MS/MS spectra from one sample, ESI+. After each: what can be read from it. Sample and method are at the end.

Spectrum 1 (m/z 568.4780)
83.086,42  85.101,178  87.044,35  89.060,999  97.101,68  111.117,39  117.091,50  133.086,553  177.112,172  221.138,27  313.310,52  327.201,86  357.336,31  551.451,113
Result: Tentatively CCCCCCCCCCCCCCCCOCCOCCOCCOCCOCCOCCOCCO or a related isomer (C30H62O8, [M+NH4]+). (p = 0.70). Retention time: 8.0 min.
Peaks:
83.086 = C6H11+
85.101 = C6H13+
97.101 = C7H13+
117.091 = C6H13O2+
327.201 = C14H31O8+
551.451 = C30H63O8+ loss of NH3
Possible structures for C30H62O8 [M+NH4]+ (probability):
CCCCCCCCCCCCCCCCOCCOCCOCCOCCOCCOCCOCCO, p=0.70
not listed, p=0.30

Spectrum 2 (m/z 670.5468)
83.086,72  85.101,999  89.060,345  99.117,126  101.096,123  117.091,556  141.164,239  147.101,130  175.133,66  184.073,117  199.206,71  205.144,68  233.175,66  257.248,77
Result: Ion C35H76NO10+, likely [M+NH4]+ of C35H72O10; structure open. (p = 0.73). Retention time: 8.1 min.
Peaks:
83.086 = C6H11+
85.101 = C6H13+
99.117 = C7H15+
101.096 = C6H13O+
117.091 = C6H13O2+
141.164 = C10H21+
147.101 = C7H15O3+
175.133 = C9H19O3+
184.073 = C9H12O4+•
199.206 = C13H27O+
205.144 = C10H21O4+
233.175 = C12H25O4+
257.248 = C16H33O2+
Possible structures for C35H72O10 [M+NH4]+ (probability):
CCCCCCCCCCOCC(C)OCC(C)OCC(C)OCC(C)OCC(C)OCC(C)OCC(C)OCCOCCO (in silico), p=0.19
not listed, p=0.81

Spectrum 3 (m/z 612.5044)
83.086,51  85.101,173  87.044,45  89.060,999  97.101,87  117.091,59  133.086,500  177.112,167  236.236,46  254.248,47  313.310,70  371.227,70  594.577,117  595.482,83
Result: Tentatively CCCCCCCCCCCCCCCCOCCOCCOCCOCCOCCOCCOCCOCCO or a related isomer (C32H66O9, [M+NH4]+). Likely class: Organooxygen compounds. (p = 0.53). Retention time: 8.1 min.
Peaks:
83.086 = C6H11+
85.101 = C6H13+
87.044 = C4H7O2+
97.101 = C7H13+
117.091 = C6H13O2+
236.236 = C16H30N+
254.248 = C16H32NO+
313.310 = C20H41O2+
371.227 = C16H35O9+
Possible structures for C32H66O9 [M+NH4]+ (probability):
CCCCCCCCCCCCCCCCOCCOCCOCCOCCOCCOCCOCCOCCO, p=0.53
not listed, p=0.47

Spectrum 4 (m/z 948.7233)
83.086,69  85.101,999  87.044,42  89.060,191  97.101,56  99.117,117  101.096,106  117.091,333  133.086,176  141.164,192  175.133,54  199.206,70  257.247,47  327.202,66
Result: Fragments with one fitting formula: 141.164 C10H21+, 117.091 C6H13O2+, 101.096 C6H13O+, 99.117 C7H15+, 97.101 C7H13+, 89.060 C4H9O2+, 85.101 C6H13+, 83.086 C6H11+. Commonly read as 89.060 (polyethylene glycol unit), though other structures fit. Retention time: 8.1 min.

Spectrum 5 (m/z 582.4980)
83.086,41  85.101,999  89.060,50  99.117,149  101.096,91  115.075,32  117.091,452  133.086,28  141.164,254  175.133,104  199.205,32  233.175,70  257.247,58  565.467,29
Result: Fragments with one fitting formula: 141.164 C10H21+, 117.091 C6H13O2+, 101.096 C6H13O+, 99.117 C7H15+, 89.060 C4H9O2+, 85.101 C6H13+. Retention time: 8.1 min.

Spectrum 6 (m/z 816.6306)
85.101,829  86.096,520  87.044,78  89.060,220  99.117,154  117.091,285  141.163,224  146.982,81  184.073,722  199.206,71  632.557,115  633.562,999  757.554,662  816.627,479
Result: Losses from the precursor: C3H9N to 757.554. Fragments with one fitting formula: 141.163 C10H21+, 99.117 C7H15+, 89.060 C4H9O2+, 87.044 C4H7O2+, 86.096 C5H12N+, 85.101 C6H13+. Commonly read as 89.060 (polyethylene glycol unit), though other structures fit. Retention time: 8.1 min.

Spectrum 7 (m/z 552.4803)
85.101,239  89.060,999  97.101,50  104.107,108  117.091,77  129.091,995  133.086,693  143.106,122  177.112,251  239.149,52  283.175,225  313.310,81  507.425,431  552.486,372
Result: Ion C30H66NO7+, likely [M+NH4]+ of C30H62O7; structure open. Likely class: Organooxygen compounds. (p = 0.90). Retention time: 8.1 min.
Peaks:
85.101 = C6H13+
97.101 = C7H13+
117.091 = C6H13O2+
129.091 = C7H13O2+
143.106 = C8H15O2+
239.149 = C10H23O6+
283.175 = C12H27O7+
507.425 = C28H59O7+ loss of C2H7N
552.486 = C30H66NO7+ precursor
Possible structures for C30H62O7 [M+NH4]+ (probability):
CCCCCCCCCCCCCCCCCCOCCOCCOCCOCCOCCOCCO, p=0.30
not listed, p=0.70

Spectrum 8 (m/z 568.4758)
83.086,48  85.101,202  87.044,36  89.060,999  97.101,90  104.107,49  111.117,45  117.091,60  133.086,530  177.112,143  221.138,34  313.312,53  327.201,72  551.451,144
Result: Tentatively CCCCCCCCCCCCCCCCOCCOCCOCCOCCOCCOCCOCCO or a related isomer (C30H62O8, [M+NH4]+). (p = 0.70). Retention time: 8.1 min.
Peaks:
83.086 = C6H11+
85.101 = C6H13+
97.101 = C7H13+
111.117 = C8H15+
117.091 = C6H13O2+
327.201 = C14H31O8+
551.451 = C30H63O8+ loss of NH3
Possible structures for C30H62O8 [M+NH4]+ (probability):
CCCCCCCCCCCCCCCCOCCOCCOCCOCCOCCOCCOCCO, p=0.70
not listed, p=0.30

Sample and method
Organism: Tunicata
MS platform: Q Exactive
Preparation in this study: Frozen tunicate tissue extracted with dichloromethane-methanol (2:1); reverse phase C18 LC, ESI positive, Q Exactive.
Strain: Didemnum sp - Orange
Method: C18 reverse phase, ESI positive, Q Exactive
Extract: dichloromethane-methanol (2:1)
Material: tunicate tissue
Study: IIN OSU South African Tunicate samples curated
